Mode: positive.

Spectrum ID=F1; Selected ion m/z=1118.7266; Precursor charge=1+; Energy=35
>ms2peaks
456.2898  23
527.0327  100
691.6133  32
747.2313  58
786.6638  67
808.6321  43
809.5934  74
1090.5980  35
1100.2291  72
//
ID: Ion formula probably C60H96N9O11+. This ion alone may not settle the call. Some main peaks are unassigned, so the spectrum may be mixed. Elutes at 2167 s.

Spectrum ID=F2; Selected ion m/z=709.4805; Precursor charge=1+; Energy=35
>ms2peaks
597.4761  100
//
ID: Tentatively CCCCCC=CCC=CCCCCCCCC(=O)OC(COC(=O)CCCCCCCCCCCCCCC)COP(=O)(O)OC or a related isomer (C38H71O8P, [M+Na]+). Elutes at 2168 s.
Possible structures for C38H71O8P [M+Na]+ (probability): CCCCCC=CCC=CCCCCCCCC(=O)OC(COC(=O)CCCCCCCCCCCCCCC)COP(=O)(O)OC, p=0.32; something else, p=0.68

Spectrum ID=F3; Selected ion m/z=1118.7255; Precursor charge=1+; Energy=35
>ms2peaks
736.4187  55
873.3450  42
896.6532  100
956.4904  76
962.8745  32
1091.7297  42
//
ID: Ion formula probably C60H96N9O11+. This ion alone may not settle the call. Some main peaks are unassigned, so the spectrum may be mixed. Elutes at 2169 s.

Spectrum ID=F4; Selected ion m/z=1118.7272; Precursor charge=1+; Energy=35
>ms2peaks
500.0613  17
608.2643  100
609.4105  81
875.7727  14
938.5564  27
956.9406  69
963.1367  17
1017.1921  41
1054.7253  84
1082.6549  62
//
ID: Ion formula probably C60H96N9O11+. This ion alone may not settle the call. Some main peaks are unassigned, so the spectrum may be mixed. Elutes at 2171 s.

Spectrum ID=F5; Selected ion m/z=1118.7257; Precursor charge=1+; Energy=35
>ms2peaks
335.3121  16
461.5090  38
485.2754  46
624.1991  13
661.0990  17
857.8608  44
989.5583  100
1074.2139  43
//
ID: Ion formula probably C60H96N9O11+. This ion alone may not settle the call. Elutes at 2173 s.

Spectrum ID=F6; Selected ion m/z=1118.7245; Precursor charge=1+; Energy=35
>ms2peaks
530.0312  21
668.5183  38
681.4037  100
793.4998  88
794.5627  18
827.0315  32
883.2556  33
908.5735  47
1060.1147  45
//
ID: Tentatively Aureobasidin A, CCC(C)C1NC(=O)C2CCCN2C(=O)C(Cc2ccccc2)N(C)C(=O)C(Cc2ccccc2)NC(=O)C(C(C)C)N(C)C(=O)C(C(C)CC)OC(=O)C(C(C)(C)O)N(C)C(=O)C(CC(C)C)NC(=O)C(C(C)C)N(C)C1=O or a related isomer (C60H92N8O11, [M+NH4]+). This ion alone may not settle the call. Elutes at 2175 s.

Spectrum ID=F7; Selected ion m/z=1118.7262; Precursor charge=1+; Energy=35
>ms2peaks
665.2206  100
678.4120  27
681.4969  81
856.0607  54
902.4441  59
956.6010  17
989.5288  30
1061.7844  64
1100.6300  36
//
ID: Ion formula probably C60H96N9O11+. This ion alone may not settle the call. Some main peaks are unassigned, so the spectrum may be mixed. Elutes at 2177 s.

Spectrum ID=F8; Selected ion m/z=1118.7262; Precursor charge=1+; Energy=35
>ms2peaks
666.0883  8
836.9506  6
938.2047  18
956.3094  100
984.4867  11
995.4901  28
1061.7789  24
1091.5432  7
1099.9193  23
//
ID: Ion formula probably C60H96N9O11+. This ion alone may not settle the call. Some main peaks are unassigned, so the spectrum may be mixed. Elutes at 2182 s.

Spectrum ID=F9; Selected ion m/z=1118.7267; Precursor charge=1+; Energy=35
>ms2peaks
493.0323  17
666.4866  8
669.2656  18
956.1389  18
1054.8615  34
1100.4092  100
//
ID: Ion formula probably C60H96N9O11+. This ion alone may not settle the call. Some main peaks are unassigned, so the spectrum may be mixed. Elutes at 2186 s.

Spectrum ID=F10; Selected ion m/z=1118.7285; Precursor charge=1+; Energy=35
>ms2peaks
666.2823  55
668.7858  47
840.4443  37
875.4360  67
930.8322  100
938.5317  18 "C47H72N9O11+"
956.5947  55
//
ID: Ion formula probably C60H96N9O11+. This ion alone may not settle the call. Elutes at 2188 s.

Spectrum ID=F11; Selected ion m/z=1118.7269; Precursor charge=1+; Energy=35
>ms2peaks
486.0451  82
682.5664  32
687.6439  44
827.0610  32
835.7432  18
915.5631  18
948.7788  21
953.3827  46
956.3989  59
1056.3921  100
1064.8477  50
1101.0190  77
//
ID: Ion formula probably C60H96N9O11+. This ion alone may not settle the call. Some main peaks are unassigned, so the spectrum may be mixed. Elutes at 2190 s.

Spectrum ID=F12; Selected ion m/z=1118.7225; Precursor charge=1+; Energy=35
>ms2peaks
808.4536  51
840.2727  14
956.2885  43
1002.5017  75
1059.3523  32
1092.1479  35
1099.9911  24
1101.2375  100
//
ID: Ion formula probably C60H96N9O11+. This ion alone may not settle the call. Some main peaks are unassigned, so the spectrum may be mixed. Elutes at 2208 s.

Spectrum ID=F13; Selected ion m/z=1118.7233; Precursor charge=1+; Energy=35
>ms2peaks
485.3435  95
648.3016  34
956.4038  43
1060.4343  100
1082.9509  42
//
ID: Ion formula probably C60H96N9O11+. This ion alone may not settle the call. Some main peaks are unassigned, so the spectrum may be mixed. Elutes at 2210 s.

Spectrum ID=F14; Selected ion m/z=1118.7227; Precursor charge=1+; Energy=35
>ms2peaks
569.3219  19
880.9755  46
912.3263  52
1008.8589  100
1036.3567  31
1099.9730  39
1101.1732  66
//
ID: Ion formula probably C60H96N9O11+. This ion alone may not settle the call. Some main peaks are unassigned, so the spectrum may be mixed. Elutes at 2211 s.

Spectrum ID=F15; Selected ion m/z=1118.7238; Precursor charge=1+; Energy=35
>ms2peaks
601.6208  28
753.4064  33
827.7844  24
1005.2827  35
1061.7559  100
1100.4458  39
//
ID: Ion formula probably C60H96N9O11+. This ion alone may not settle the call. Some main peaks are unassigned, so the spectrum may be mixed. Elutes at 2213 s.

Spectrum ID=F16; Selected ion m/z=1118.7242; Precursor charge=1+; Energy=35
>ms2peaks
357.0209  90
423.4202  13
609.2294  19
610.2363  52
617.3611  81
624.3856  40
795.4950  29
808.3840  29 "C40H54N7O11+"
827.3579  43
833.7268  37
956.7528  40
982.2356  46
997.1151  33
1100.6716  100
//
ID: Ion formula probably C60H96N9O11+. This ion alone may not settle the call. Elutes at 2214 s.

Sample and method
Source given for the study: Brassica oleracea var. capitata
MS platform: LTQ-FT (Thermo Fisher Scientific)
Run details: cultivar: Satsukiou; tissue: leaf; organism: Brassica oleracea var. capitata
Title: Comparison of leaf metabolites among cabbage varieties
